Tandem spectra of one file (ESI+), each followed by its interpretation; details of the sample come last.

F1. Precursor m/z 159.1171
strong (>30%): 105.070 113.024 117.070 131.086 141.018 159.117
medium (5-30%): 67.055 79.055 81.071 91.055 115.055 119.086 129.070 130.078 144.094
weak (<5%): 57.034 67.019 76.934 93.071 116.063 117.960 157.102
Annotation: Ion formula C12H15+; adduct and structure open. Collision energy 27.5.
Annotated peaks: 67.055 C5H7+ (C7H8 lost); 79.055 C6H7+ (C6H8 lost); 81.071 C6H9+ (C6H6 lost); 91.055 C7H7+ (C5H8 lost); 105.070 C8H9+ (C4H6 lost); 115.055 C9H7+ (C3H8 lost); 117.070 C9H9+ (C3H6 lost); 119.086 C9H11+ (C3H4 lost); 129.070 C10H9+ (C2H6 lost); 131.086 C10H11+ (C2H4 lost); 144.094 C11H12+•; 159.117 C12H15+ precursor

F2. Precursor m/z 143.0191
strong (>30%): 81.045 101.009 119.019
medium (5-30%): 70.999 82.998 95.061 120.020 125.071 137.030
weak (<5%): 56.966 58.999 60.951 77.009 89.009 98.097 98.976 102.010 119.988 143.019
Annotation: Losses from the precursor: C2H2O to 101.009. Collision energy 27.5.

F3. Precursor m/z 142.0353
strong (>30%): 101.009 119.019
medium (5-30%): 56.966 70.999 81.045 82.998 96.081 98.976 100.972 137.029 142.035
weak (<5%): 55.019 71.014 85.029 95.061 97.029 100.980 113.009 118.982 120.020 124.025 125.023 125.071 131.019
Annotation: Not annotated. Collision energy 27.5.

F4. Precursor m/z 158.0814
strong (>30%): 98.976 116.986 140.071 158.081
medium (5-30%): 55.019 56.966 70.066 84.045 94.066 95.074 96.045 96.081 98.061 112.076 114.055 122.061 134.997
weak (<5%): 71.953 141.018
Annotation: C7H12NO3+; most likely C7H11NO3 as [M+H]+. No structure assigned. Collision energy 27.5.
Annotated peaks: 55.019 C3H3O+; 70.066 C4H8N+ (C3H4O3 lost); 84.045 C4H6NO+ (C3H6O2 lost); 94.066 C6H8N+ (CH2O2 + H2O lost); 96.045 C5H6NO+ (C2H6O2 lost); 96.081 C6H10N+ (CH2O3 lost); 98.061 C5H8NO+ (C2H4O2 lost); 112.076 C6H10NO+ (CH2O2 lost); 114.055 C5H8NO2+ (C2H4O lost); 122.061 C7H8NO+ (2 H2O lost); 140.071 C7H10NO2+ (H2O lost); 158.081 C7H12NO3+ precursor

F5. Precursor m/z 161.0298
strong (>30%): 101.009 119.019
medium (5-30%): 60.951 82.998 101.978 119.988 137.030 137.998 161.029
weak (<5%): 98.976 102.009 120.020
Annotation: Probably not a sample metabolite as such: magnesium adduct ion, MgC4H9O5+. Collision energy 27.5.

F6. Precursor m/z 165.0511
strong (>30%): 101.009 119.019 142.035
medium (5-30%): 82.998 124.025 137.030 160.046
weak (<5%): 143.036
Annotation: Probably not a sample metabolite as such: magnesium adduct ion, MgC6H9N2O2+. Collision energy 27.5.

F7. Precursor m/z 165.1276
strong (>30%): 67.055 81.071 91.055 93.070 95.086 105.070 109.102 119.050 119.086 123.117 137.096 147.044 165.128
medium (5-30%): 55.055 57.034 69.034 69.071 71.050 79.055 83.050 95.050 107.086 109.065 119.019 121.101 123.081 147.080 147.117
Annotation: Losses from the precursor: C2H4 to 137.096, C2H2O to 123.117, C2H6O to 119.086, C4H8 to 109.065. By mass alone: 147.117 C11H15+, 137.096 C9H13O+, 123.117 C9H15+, 123.081 C8H11O+, 121.101 C9H13+, 119.086 C9H11+, 109.102 C8H13+, 109.065 C7H9O+, 107.086 C8H11+, 105.070 C8H9+, 95.086 C7H11+, 95.050 C6H7O+, 93.070 C7H9+, 91.055 C7H7+, 83.050 C5H7O+, 81.071 C6H9+, 79.055 C6H7+, 71.050 C4H7O+, 69.034 C4H5O+. Collision energy 27.5.

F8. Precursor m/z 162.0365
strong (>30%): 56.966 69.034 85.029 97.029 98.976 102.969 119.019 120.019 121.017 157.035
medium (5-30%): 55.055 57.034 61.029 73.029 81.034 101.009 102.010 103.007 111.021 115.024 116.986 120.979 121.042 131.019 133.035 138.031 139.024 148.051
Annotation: By mass alone: 85.029 C4H5O2+. Collision energy 27.5.

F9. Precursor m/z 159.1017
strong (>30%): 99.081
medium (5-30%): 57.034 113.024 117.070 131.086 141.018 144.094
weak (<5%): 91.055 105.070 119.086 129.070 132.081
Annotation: C8H15O3+; most likely C8H14O3 as [M+H]+. No structure assigned. Collision energy 27.5.
Annotated peaks: 57.034 C3H5O+; 99.081 C6H11O+ (C2H4O2 lost); 105.070 C8H9+ (3 H2O lost)

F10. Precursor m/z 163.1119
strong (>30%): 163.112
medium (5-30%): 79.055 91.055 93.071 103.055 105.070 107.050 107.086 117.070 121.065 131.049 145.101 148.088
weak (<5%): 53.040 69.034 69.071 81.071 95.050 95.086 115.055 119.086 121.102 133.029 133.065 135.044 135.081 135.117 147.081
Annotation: Ion formula C11H15O+; adduct and structure open. Collision energy 27.5.
Annotated peaks: 53.040 C4H5+; 69.034 C4H5O+ (C7H10 lost); 69.071 C5H9+ (C6H6O lost); 79.055 C6H7+ (C5H8O lost); 81.071 C6H9+ (C5H6O lost); 91.055 C7H7+ (C4H8O lost); 93.071 C7H9+ (C4H6O lost); 95.050 C6H7O+ (C5H8 lost); 95.086 C7H11+ (C4H4O lost); 103.055 C8H7+ (C3H8O lost); 105.070 C8H9+ (C3H6O lost); 107.050 C7H7O+ (C4H8 lost); 107.086 C8H11+ (C3H4O lost); 115.055 C9H7+ (C2H8O lost); 117.070 C9H9+ (C2H6O lost); 119.086 C9H11+ (C2H4O lost); 121.065 C8H9O+ (C3H6 lost); 121.102 C9H13+ (C2H2O lost); 133.065 C9H9O+ (C2H6 lost); 135.081 C9H11O+ (C2H4 lost); 135.117 C10H15+ (CO lost); 145.101 C11H13+ (H2O lost); 147.081 C10H11O+ (CH4 lost); 148.088 C10H12O+•; 163.112 C11H15O+ precursor

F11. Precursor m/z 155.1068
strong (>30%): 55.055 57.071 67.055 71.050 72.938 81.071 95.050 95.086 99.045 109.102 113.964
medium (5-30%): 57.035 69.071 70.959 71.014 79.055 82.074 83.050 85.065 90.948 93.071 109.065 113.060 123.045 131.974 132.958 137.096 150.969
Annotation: C9H15O2+; most likely C9H14O2 as [M+H]+. No structure assigned. Collision energy 27.5.
Annotated peaks: 55.055 C4H7+; 57.035 C3H5O+ (C6H10O lost); 57.071 C4H9+ (C5H6O2 lost); 67.055 C5H7+ (C4H8O2 lost); 69.071 C5H9+ (C4H6O2 lost); 71.014 C3H3O2+ (C6H12 lost); 71.050 C4H7O+ (C5H8O lost); 79.055 C6H7+ (C3H8O2 lost); 81.071 C6H9+ (C3H6O2 lost); 83.050 C5H7O+ (C4H8O lost); 85.065 C5H9O+ (C4H6O lost); 93.071 C7H9+ (C2H6O2 lost); 95.050 C6H7O+ (C3H8O lost); 95.086 C7H11+ (C2H4O2 lost); 99.045 C5H7O2+ (C4H8 lost); 109.065 C7H9O+ (C2H6O lost); 109.102 C8H13+ (CH2O2 lost); 113.060 C6H9O2+ (C3H6 lost); 137.096 C9H13O+ (H2O lost)

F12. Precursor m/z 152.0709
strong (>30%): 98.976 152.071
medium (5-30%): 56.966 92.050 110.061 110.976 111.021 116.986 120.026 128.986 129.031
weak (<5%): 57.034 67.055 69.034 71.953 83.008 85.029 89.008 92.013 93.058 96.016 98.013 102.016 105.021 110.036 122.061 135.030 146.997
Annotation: Best ion formula, uncertain: C8H10NO2+. Collision energy 27.5.

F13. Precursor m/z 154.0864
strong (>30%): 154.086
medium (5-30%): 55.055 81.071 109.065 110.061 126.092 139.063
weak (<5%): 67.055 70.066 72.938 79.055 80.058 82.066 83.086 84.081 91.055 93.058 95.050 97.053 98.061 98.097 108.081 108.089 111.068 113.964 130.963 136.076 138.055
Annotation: C8H12NO2+; most likely C8H11NO2 as [M+H]+. No structure assigned. Collision energy 27.5.
Annotated peaks: 55.055 C4H7+ (C4H5NO2 lost); 67.055 C5H7+ (C3H5NO2 lost); 70.066 C4H8N+ (C4H4O2 lost); 79.055 C6H7+ (C2H5NO2 lost); 81.071 C6H9+ (C2H3NO2 lost); 82.066 C5H8N+ (C3H4O2 lost); 83.086 C6H11+ (C2HNO2 lost); 84.081 C5H10N+ (C3H2O2 lost); 91.055 C7H7+ (CH5NO2 lost); 93.058 C6H7N+•; 95.050 C6H7O+ (C2H5NO lost); 98.061 C5H8NO+ (C3H4O lost); 98.097 C6H12N+ (C2O2 lost); 108.081 C7H10N+ (CH2O2 lost); 109.065 C7H9O+ (CH3NO lost); 110.061 C6H8NO+ (C2H4O lost); 126.092 C7H12NO+ (CO lost); 136.076 C8H10NO+ (H2O lost); 138.055 C7H8NO2+ (CH4 lost); 139.063 C7H9NO2+•; 154.086 C8H12NO2+ precursor

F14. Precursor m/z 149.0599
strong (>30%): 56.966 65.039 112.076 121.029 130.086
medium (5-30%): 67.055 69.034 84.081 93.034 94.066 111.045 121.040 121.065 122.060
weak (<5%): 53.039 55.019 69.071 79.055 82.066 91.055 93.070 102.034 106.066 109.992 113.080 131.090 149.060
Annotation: Losses from the precursor: C2H4 to 121.029. By mass alone: 121.065 C8H9O+, 111.045 C6H7O2+, 93.034 C6H5O+, 84.081 C5H10N+. Collision energy 27.5.

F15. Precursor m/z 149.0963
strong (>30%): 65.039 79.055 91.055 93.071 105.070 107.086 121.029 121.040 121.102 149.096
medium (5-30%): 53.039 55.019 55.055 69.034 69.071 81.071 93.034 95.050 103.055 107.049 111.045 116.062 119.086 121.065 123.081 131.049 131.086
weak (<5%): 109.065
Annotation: Ion formula C10H13O+; adduct and structure open. Collision energy 27.5.
Annotated peaks: 53.039 C4H5+ (C6H8O lost); 55.019 C3H3O+ (C7H10 lost); 55.055 C4H7+ (C6H6O lost); 65.039 C5H5+ (C5H8O lost); 69.034 C4H5O+ (C6H8 lost); 69.071 C5H9+ (C5H4O lost); 79.055 C6H7+ (C4H6O lost); 81.071 C6H9+ (C4H4O lost); 91.055 C7H7+ (C3H6O lost); 93.034 C6H5O+ (C4H8 lost); 93.071 C7H9+ (C3H4O lost); 95.050 C6H7O+ (C4H6 lost); 103.055 C8H7+ (C2H6O lost); 105.070 C8H9+ (C2H4O lost); 107.049 C7H7O+ (C3H6 lost); 107.086 C8H11+ (C2H2O lost); 109.065 C7H9O+ (C3H4 lost); 116.062 C9H8+•; 119.086 C9H11+ (CH2O lost); 121.065 C8H9O+ (C2H4 lost); 121.102 C9H13+ (CO lost); 123.081 C8H11O+ (C2H2 lost); 131.086 C10H11+ (H2O lost); 149.096 C10H13O+ precursor

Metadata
Organism listed for the study: Euonymus alatus
Instrument: Q Exactive
Title: Reference metabolome of Euonymus alatus, several tissues, redundant spectra removed
